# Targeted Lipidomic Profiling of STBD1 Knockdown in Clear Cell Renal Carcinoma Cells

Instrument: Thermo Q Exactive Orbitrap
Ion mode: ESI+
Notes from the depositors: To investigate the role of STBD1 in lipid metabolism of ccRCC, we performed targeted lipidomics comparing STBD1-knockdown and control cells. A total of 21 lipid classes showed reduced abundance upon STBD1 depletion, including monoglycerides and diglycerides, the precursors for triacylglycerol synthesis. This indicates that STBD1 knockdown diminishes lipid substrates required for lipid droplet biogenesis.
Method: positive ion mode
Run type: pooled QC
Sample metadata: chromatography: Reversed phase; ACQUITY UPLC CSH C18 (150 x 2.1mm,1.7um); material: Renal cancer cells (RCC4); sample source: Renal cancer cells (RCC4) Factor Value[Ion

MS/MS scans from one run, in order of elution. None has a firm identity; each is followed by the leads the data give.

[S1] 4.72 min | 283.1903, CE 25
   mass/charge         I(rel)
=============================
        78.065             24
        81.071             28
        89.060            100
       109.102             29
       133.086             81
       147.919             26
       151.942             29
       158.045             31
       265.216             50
Fragments with one fitting formula: 133.086 C6H13O3+, 109.102 C8H13+, 89.060 C4H9O2+, 81.071 C6H9+. Formula: undetermined. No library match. The spectrum may be mixed.

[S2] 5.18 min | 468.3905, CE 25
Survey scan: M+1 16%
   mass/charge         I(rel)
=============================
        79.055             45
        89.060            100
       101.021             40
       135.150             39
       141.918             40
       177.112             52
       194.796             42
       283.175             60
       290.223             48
Best ion formula, uncertain: C24H54NO7+.

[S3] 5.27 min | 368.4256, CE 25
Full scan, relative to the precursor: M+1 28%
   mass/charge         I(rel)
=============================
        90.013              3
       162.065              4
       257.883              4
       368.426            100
Best ion formula, uncertain: C25H54N+.

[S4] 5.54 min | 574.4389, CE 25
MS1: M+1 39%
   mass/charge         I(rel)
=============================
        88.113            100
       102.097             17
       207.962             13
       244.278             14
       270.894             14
Fragments with one fitting formula: 88.113 C5H14N+. Candidate ion formulas, none certain: C35H61NO3P+, score 0.11. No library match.

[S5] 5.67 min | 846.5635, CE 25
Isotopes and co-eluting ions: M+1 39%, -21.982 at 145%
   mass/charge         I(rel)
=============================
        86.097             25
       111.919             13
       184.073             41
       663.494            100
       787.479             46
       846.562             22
Tentatively the lipid PC 38:5;O (C46H82NO9P, [M+Na]+).
Peak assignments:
  m/z 846.562 C46H82NNaO9P+ (precursor)
  m/z 663.494 C43H68O3P+ (C3H14NNaO6 lost)
  m/z 86.097 C5H12N+

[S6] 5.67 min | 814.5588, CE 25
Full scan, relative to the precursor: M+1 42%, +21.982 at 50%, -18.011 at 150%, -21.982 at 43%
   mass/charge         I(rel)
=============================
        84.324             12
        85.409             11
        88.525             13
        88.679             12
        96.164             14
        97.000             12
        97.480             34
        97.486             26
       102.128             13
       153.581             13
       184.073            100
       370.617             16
Best ion formula, uncertain: C44H81NO10P+. Some main peaks are unassigned, so the spectrum may be mixed.

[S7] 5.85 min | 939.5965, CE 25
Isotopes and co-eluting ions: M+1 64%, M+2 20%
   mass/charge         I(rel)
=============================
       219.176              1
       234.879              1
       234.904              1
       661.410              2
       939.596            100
[M+Na]+ of C56H84O10; best candidate, uncertain: CC(C)(C)c1cc(CCC(=O)OCC(CO)(COC(=O)CCc2cc(C(C)(C)C)c(O)c(C(C)(C)C)c2)COC(=O)CCc2cc(C(C)(C)C)c(O)c(C(C)(C)C)c2)cc(C(C)(C)C)c1O. A better scan would help confirm this.
Structure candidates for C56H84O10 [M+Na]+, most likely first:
  CC(C)(C)c1cc(CCC(=O)OCC(CO)(COC(=O)CCc2cc(C(C)(C)C)c(O)c(C(C)(C)C)c2)COC(=O)CCc2cc(C(C)(C)C)c(O)c(C(C)(C)C)c2)cc(C(C)(C)C)c1O: 63%
  something else: 37%
Peak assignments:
  m/z 939.596 C56H84NaO10+ (precursor)
  m/z 661.410 C39H58NaO7+
  m/z 219.176 C15H23O+

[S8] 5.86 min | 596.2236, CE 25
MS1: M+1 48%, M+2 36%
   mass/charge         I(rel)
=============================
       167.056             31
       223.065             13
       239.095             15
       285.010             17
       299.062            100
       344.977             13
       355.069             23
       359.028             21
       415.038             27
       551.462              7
Likely siloxane background ion.

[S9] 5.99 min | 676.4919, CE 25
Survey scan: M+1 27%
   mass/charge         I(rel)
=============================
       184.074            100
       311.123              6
Probably PC 28:1, C36H70NO8P, as [M+H]+. A better scan would help confirm this.
Peak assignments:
  m/z 184.074 C5H15NO4P+

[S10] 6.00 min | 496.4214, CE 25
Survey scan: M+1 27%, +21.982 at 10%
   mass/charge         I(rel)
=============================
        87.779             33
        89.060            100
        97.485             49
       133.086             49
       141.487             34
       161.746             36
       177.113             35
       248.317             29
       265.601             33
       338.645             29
Tentatively 3,6,9,12,15,18-Hexaoxadotriacontan-1-ol, CCCCCCCCCCCCCCOCCOCCOCCOCCOCCOCCO or a related isomer (C26H54O7, [M+NH4]+). Some main peaks are unassigned, so the spectrum may be mixed.

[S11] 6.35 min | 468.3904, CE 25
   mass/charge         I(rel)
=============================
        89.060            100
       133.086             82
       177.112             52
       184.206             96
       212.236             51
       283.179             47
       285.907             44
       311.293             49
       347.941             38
Best ion formula, uncertain: C24H54NO7+. This spectrum alone may not be enough to confirm it. The spectrum may be mixed.
Peak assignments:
  m/z 184.206 C12H26N+

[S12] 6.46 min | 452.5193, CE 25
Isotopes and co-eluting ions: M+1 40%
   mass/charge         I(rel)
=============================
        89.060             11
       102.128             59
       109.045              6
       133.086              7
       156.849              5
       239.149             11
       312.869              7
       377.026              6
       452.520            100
Best ion formula, uncertain: C31H66N+.
Peak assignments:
  m/z 452.520 C31H66N+ (precursor)
  m/z 102.128 C6H16N+

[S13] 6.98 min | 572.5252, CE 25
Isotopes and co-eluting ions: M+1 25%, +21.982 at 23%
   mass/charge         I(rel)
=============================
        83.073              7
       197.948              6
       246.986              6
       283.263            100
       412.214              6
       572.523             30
Best ion formula, uncertain: C34H70NO5+.

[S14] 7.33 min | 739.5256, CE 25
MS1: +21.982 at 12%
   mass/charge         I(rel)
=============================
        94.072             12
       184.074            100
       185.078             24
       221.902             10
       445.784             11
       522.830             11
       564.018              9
Candidate ion formulas, none certain: C44H71N2O7+, score 0.10. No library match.

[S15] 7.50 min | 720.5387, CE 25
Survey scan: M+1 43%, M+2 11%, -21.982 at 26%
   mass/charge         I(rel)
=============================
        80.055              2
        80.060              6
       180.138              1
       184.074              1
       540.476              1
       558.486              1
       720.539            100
Best ion formula, uncertain: C40H75NNaO8+. Another ion of the same compound would help confirm this.
Peak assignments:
  m/z 720.539 C40H75NNaO8+ (precursor)
  m/z 180.138 C11H18NO+

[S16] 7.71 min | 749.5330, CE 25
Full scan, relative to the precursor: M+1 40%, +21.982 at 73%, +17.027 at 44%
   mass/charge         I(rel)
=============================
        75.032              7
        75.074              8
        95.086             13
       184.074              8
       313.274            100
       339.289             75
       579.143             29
Best ion formula, uncertain: C40H78O10P+.

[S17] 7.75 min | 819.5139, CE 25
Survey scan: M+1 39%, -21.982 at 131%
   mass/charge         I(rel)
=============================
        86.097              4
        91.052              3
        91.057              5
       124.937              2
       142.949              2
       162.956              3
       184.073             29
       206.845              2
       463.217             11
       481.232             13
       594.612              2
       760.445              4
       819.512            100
Losses from the precursor: C3H9N to 760.445. Fragments with one fitting formula: 86.097 C5H12N+. Formula: undetermined. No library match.

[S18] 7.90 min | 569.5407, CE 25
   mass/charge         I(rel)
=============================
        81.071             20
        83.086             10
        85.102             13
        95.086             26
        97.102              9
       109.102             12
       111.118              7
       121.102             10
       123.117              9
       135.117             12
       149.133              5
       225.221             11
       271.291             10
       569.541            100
Fragments with one fitting formula: 149.133 C11H17+, 135.117 C10H15+, 123.117 C9H15+, 121.102 C9H13+, 111.118 C8H15+, 109.102 C8H13+, 97.102 C7H13+, 95.086 C7H11+, 85.102 C6H13+, 83.086 C6H11+, 81.071 C6H9+. Formula: undetermined. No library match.

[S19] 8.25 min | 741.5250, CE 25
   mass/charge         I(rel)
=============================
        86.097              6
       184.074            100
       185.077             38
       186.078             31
Best ion formula, uncertain: C41H75NO8P+. The spectrum may be mixed.

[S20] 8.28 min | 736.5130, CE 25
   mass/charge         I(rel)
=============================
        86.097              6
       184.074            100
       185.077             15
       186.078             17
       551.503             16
Tentatively the lipid PC 30:1;O2 (C38H74NO10P, [M+H]+).
Peak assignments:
  m/z 184.074 C5H15NO4P+
  m/z 86.097 C5H12N+

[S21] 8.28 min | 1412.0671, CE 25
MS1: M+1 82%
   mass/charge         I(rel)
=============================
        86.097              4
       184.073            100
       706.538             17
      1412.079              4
Best ion formula, uncertain: C76H153N2O16P2+.
Peak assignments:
  m/z 1412.079 C76H153N2O16P2+ (precursor)
  m/z 184.073 C5H15NO4P+
  m/z 86.097 C5H12N+

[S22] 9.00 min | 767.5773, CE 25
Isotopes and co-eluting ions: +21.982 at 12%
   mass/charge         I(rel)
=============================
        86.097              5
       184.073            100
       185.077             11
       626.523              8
Ion formula C44H81NO7P+; adduct and structure open. The selected precursor is its M+1 isotope peak.

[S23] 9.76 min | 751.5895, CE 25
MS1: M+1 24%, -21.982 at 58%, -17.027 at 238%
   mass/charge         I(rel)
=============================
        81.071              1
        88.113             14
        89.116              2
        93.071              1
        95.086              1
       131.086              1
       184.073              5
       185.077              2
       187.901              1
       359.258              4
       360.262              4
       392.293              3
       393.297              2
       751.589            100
Fragments with one fitting formula: 131.086 C10H11+, 95.086 C7H11+, 93.071 C7H9+, 88.113 C5H14N+, 81.071 C6H9+. Formula: undetermined. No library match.

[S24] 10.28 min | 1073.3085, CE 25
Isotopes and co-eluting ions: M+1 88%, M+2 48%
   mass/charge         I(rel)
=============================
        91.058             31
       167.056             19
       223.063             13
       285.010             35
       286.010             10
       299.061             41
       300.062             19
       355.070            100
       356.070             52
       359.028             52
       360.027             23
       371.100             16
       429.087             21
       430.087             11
Likely siloxane background ion.

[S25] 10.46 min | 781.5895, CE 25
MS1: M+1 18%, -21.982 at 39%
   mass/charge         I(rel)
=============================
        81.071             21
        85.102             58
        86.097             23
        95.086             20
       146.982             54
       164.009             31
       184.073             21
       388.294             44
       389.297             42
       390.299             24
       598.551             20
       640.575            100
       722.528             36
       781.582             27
Fragments with one fitting formula: 95.086 C7H11+, 86.097 C5H12N+, 85.102 C6H13+, 81.071 C6H9+. Formula: undetermined. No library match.

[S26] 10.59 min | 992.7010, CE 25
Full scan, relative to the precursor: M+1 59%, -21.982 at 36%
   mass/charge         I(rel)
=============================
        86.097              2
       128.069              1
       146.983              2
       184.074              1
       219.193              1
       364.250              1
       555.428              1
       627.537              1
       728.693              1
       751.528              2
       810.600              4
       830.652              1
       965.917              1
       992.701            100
Losses from the precursor: C6H10O5 to 830.652. Fragments with one fitting formula: 86.097 C5H12N+. Formula: undetermined. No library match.

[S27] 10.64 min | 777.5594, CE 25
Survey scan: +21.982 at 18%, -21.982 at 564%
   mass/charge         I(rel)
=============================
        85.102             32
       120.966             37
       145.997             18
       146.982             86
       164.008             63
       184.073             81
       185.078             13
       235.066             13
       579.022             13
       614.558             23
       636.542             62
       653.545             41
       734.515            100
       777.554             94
Losses from the precursor: C2H8NO4P to 636.542. Fragments with one fitting formula: 85.102 C6H13+. Formula: undetermined. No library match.

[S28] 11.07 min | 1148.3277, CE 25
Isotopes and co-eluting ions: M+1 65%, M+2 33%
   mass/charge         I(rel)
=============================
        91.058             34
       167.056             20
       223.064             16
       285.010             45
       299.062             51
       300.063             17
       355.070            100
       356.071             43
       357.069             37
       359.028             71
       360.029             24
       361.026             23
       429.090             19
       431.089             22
Likely siloxane background ion.

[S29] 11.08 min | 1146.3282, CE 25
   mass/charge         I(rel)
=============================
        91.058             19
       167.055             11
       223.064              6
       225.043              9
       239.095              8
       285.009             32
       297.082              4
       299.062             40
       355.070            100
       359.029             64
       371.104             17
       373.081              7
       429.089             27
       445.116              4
Likely siloxane background ion.
